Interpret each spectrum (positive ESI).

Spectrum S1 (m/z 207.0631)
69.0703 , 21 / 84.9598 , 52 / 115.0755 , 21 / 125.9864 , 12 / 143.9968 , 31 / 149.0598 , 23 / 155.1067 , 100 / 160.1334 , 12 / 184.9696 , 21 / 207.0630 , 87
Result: Composition C9H12NaO4+; not identified further. This ion alone may not settle the call. Much of the strong signal is not assigned to this ion. tR 70 s.

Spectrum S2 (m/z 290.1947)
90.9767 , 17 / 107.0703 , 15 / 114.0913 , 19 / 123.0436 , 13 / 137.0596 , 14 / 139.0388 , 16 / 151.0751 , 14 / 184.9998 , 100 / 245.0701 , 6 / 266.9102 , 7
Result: Best ion formula, uncertain: C14H28NO5+. This scan alone may not settle the call. Much of the strong signal is not assigned to this ion. tR 70 s.

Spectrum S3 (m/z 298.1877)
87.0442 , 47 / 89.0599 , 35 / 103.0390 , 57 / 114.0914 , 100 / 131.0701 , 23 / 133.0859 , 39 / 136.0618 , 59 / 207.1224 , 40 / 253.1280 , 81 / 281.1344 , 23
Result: Best ion formula, uncertain: C12H28NO7+. This scan alone may not settle the call. tR 71 s.
Peak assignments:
  253.1280: C10H21O7+ (loss of C2H7N)
  207.1224: C9H19O5+ (loss of C3H9NO2)
  133.0859: C6H13O3+ (loss of C6H15NO4)
  131.0701: C6H11O3+ (loss of C6H17NO4)
  103.0390: C4H7O3+ (loss of C8H21NO4)
  89.0599: C4H9O2+
  87.0442: C4H7O2+

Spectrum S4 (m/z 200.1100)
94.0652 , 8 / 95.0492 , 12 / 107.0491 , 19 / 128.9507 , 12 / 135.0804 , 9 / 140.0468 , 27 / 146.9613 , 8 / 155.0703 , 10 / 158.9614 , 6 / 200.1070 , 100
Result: Fragments with one fitting formula: 94.0652 C6H8N+. tR 71 s.

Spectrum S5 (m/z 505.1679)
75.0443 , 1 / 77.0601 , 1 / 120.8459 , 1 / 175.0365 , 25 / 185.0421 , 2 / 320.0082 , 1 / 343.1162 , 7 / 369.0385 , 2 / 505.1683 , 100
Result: Ion C23H30NaO11+, likely [M+Na]+ of C23H30O11; structure open. tR 71 s.
Peak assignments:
  505.1683: C23H30NaO11+ (precursor)
  343.1162: C17H20NaO6+ (loss of C6H10O5)
  185.0421: C6H10NaO5+
  175.0365: C8H8NaO3+
  77.0601: C3H9O2+
  75.0443: C3H7O2+
Candidates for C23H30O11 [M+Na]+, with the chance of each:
  COc1cc(C(CO)C(O)c2ccc(OC3OC(CO)C(O)C(O)C3O)c(OC)c2)ccc1O: 0.15
  none of these: 0.85

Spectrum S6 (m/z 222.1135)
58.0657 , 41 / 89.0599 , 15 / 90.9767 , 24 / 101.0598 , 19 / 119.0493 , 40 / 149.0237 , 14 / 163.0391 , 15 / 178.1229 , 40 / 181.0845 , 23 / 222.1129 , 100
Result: Best ion formula, uncertain: C12H16NO3+. tR 72 s.
Peak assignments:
  222.1129: C12H16NO3+ (precursor)
  178.1229: C11H16NO+ (loss of CO2)
  163.0391: C9H7O3+ (loss of C3H9N)
  149.0237: C8H5O3+ (loss of C4H11N)
  119.0493: C8H7O+ (loss of C4H9NO2)
  101.0598: C5H9O2+ (loss of C7H7NO)
  58.0657: C3H8N+ (loss of C9H8O3)

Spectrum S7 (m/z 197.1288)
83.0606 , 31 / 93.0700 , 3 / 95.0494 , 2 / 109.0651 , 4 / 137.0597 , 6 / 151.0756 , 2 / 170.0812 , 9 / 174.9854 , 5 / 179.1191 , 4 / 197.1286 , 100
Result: Best ion formula, uncertain: C10H17N2O2+. tR 73 s.
Peak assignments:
  197.1286: C10H17N2O2+ (precursor)
  179.1191: C10H15N2O+ (loss of H2O)
  151.0756: C9H11O2+ (loss of CH6N2)
  137.0597: C8H9O2+ (loss of C2H8N2)
  109.0651: C7H9O+ (loss of C3H8N2O)
  95.0494: C6H7O+ (loss of C4H10N2O)
  93.0700: C7H9+ (loss of C3H8N2O2)
  83.0606: C4H7N2+ (loss of C6H10O2)

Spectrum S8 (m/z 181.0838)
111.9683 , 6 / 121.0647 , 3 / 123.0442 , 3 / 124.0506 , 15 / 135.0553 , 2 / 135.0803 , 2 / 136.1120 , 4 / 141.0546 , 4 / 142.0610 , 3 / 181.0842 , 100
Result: Best ion formula, uncertain: C8H14NaO3+. This scan alone may not settle the call. tR 73 s.

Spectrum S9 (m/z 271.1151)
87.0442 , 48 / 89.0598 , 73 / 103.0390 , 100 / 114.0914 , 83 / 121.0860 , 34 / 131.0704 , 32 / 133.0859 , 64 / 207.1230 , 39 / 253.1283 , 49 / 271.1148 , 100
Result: Fragments with one fitting formula: 121.0860 C5H13O3+, 103.0390 C4H7O3+, 89.0598 C4H9O2+, 87.0442 C4H7O2+. Possible markers: 89.0598 (polyethylene glycol unit). tR 73 s.

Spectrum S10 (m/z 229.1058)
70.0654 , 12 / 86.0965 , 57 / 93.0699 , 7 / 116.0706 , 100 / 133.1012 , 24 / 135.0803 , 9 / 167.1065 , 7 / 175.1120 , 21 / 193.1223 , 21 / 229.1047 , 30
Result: Fragments with one fitting formula: 93.0699 C7H9+, 86.0965 C5H12N+, 70.0654 C4H8N+. Possible markers: 86.0965 (leucine or isoleucine immonium). tR 74 s.

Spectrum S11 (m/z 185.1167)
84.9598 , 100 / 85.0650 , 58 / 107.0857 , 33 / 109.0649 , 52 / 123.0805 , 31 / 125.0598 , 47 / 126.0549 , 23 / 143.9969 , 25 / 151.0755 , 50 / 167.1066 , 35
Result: Ion C10H17O3+, likely [M+H]+ of C10H16O3; structure open. tR 74 s.
Peak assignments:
  167.1066: C10H15O2+ (loss of H2O)
  151.0755: C9H11O2+ (loss of CH6O)
  125.0598: C7H9O2+ (loss of C3H8O)
  123.0805: C8H11O+ (loss of C2H6O2)
  109.0649: C7H9O+ (loss of C3H8O2)
  107.0857: C8H11+ (loss of C2H6O3)
  85.0650: C5H9O+ (loss of C5H8O2)

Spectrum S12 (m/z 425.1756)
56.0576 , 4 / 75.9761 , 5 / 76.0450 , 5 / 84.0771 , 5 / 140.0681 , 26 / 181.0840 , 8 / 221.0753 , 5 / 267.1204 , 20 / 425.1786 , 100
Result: No confident match or formula. tR 75 s.

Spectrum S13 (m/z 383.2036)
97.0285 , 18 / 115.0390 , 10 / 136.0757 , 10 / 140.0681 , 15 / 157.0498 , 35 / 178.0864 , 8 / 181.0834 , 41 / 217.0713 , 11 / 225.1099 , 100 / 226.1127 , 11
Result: Best ion formula, uncertain: C18H32NaO7+. This spectrum alone may not be enough to confirm it. tR 77 s.
Peak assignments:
  225.1099: C10H18NaO4+ (loss of C8H14O3)
  217.0713: C9H13O6+ (loss of C9H19NaO)
  181.0834: C8H14NaO3+
  157.0498: C7H9O4+
  115.0390: C5H7O3+
  97.0285: C5H5O2+

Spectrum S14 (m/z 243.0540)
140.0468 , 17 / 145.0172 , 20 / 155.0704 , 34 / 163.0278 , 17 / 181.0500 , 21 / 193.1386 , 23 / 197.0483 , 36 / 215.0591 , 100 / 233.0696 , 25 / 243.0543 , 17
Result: Losses from the precursor: CO to 215.0591, CH2O2 to 197.0483. Ranked ion formulas (unconfirmed): C10H12ClN2O3+ (81% of fragment height); C8H11N4O3S+ (67% of fragment height). tR 77 s.

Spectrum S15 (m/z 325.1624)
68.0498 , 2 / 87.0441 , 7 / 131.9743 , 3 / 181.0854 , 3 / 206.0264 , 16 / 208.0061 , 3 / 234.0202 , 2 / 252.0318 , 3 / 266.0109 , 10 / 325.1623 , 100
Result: Composition C15H26NaO6+; not identified further. This scan alone may not settle the call. tR 78 s.

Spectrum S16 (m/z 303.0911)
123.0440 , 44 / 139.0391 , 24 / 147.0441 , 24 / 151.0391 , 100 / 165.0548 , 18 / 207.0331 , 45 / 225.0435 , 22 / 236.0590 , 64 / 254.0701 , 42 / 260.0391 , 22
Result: Losses from the precursor: C6H6 to 225.0435. tR 78 s.

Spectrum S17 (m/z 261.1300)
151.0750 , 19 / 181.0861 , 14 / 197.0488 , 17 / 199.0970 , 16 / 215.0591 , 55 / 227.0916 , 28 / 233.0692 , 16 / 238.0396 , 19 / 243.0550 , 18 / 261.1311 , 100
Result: Likely calcium adduct ion: CaC10H25N2OS+. tR 79 s.

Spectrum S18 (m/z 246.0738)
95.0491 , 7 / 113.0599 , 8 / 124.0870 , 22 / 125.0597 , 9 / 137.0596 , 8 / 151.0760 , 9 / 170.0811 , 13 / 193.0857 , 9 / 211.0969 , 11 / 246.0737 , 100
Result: Best ion formula, uncertain: C11H13NNaO4+. tR 80 s.
Peak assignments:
  246.0737: C11H13NNaO4+ (precursor)
  193.0857: C11H13O3+ (loss of NNaO)
  170.0811: C8H12NO3+ (loss of C3HNaO)
  151.0760: C9H11O2+ (loss of C2H2NNaO2)
  137.0596: C8H9O2+ (loss of C3H4NNaO2)
  125.0597: C7H9O2+ (loss of C4H4NNaO2)
  113.0599: C6H9O2+ (loss of C5H4NNaO2)
  95.0491: C6H7O+ (loss of C5H6NNaO3)

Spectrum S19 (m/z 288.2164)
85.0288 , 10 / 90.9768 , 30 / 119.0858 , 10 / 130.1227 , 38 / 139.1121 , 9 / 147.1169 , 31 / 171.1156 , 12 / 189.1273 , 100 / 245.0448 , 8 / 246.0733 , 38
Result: Best ion formula, uncertain: C15H30NO4+. tR 80 s.
Peak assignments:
  189.1273: C13H17O+ (loss of C2H13NO3)
  147.1169: C11H15+ (loss of C4H15NO4)
  139.1121: C9H15O+ (loss of C6H15NO3)
  130.1227: C7H16NO+ (loss of C8H14O3)
  119.0858: C9H11+ (loss of C6H19NO4)
  85.0288: C4H5O2+

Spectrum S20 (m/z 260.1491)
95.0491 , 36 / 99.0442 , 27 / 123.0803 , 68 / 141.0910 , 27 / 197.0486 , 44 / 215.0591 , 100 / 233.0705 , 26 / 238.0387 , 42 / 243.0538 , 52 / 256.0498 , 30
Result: Best ion formula, uncertain: C12H22NO5+. tR 80 s.

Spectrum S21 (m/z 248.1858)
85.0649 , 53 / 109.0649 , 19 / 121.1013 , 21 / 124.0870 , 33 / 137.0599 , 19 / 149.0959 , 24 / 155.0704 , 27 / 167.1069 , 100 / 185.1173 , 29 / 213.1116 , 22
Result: Ion C12H26NO4+, likely [M+NH4]+ of C12H22O4; structure open. tR 81 s.
Peak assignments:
  185.1173: C10H17O3+ (loss of C2H9NO)
  167.1069: C10H15O2+ (loss of C2H11NO2)
  149.0959: C10H13O+ (loss of C2H13NO3)
  121.1013: C9H13+ (loss of C3H13NO4)
  109.0649: C7H9O+ (loss of C5H17NO3)
  85.0649: C5H9O+ (loss of C7H17NO3)

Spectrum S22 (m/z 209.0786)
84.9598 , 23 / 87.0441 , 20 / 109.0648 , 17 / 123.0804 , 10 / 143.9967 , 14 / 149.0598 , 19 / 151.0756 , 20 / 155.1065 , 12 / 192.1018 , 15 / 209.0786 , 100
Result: Best ion formula, uncertain: C9H14NaO4+. This scan alone may not settle the call. tR 81 s.
Peak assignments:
  209.0786: C9H14NaO4+ (precursor)
  151.0756: C9H11O2+ (loss of H3NaO2)
  149.0598: C9H9O2+ (loss of H5NaO2)
  123.0804: C8H11O+ (loss of CH3NaO3)
  109.0648: C7H9O+ (loss of C2H5NaO3)
  87.0441: C4H7O2+ (loss of C5H7NaO2)

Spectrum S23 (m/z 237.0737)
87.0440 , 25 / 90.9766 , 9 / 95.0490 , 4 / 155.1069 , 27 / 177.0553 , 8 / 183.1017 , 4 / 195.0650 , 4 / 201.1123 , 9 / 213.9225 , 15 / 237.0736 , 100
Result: Best ion formula, uncertain: C10H14NaO5+. This scan alone may not settle the call. tR 82 s.

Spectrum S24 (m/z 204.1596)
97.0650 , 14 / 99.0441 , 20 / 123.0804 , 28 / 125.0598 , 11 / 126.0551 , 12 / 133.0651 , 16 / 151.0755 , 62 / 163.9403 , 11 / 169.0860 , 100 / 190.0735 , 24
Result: Best ion formula, uncertain: C10H22NO3+. Much of the strong signal is not assigned to this ion. tR 82 s.

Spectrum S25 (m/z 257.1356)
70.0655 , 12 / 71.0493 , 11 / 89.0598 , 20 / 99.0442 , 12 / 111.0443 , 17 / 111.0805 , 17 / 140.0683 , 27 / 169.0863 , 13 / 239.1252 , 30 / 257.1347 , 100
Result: Losses from the precursor: H2O to 239.1252. Fragments with one fitting formula: 89.0598 C4H9O2+. Possible markers: 89.0598 (polyethylene glycol unit). tR 82 s.

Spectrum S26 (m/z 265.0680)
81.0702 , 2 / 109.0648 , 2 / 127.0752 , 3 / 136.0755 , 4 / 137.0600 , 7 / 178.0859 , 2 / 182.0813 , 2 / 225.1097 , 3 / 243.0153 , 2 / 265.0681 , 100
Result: Fragments with one fitting formula: 81.0702 C6H9+. tR 82 s.

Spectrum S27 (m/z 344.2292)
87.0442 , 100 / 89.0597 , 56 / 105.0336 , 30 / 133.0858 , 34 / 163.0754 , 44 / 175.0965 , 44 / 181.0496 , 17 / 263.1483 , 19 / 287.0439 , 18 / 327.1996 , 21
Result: [M+NH4]+ of C14H30O8; best candidate, uncertain: heptaethylene glycol, OCCOCCOCCOCCOCCOCCOCCO. tR 82 s.
Peak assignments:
  327.1996: C14H31O8+ (loss of NH3)
  263.1483: C12H23O6+ (loss of C2H11NO2)
  175.0965: C8H15O4+ (loss of C6H19NO4)
  163.0754: C10H11O2+ (loss of C4H23NO6)
  133.0858: C6H13O3+
  105.0336: C7H5O+
  89.0597: C4H9O2+
  87.0442: C4H7O2+
Candidates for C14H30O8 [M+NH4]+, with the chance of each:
  heptaethylene glycol, OCCOCCOCCOCCOCCOCCOCCO: 0.63
  none of these: 0.37

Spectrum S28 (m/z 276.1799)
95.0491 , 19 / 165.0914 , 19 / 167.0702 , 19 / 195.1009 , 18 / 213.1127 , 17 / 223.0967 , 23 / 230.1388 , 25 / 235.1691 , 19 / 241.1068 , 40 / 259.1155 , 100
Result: Best ion formula, uncertain: C13H26NO5+. This scan alone may not settle the call. Much of the strong signal is not assigned to this ion. tR 83 s.

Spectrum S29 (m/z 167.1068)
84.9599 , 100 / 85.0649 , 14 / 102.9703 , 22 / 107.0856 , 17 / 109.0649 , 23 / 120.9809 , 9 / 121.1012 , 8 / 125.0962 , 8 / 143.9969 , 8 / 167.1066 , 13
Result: Ion C10H15O2+, likely [M+H]+ of C10H14O2; structure open. Much of the strong signal is not assigned to this ion. tR 83 s.

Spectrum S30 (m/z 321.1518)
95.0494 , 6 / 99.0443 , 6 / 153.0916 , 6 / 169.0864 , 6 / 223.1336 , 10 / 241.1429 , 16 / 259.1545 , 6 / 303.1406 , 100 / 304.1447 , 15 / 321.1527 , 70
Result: Losses from the precursor: H2O to 303.1406. tR 84 s.

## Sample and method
Organism: Homo sapiens
MS platform: Q Exactive
Study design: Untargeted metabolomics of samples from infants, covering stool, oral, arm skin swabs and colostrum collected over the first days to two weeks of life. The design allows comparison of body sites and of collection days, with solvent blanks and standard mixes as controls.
Sample: extract: ethanol-water (9:1); time: day 5; material: feces; method: C18 reverse phase, positive ESI, Q Exactive
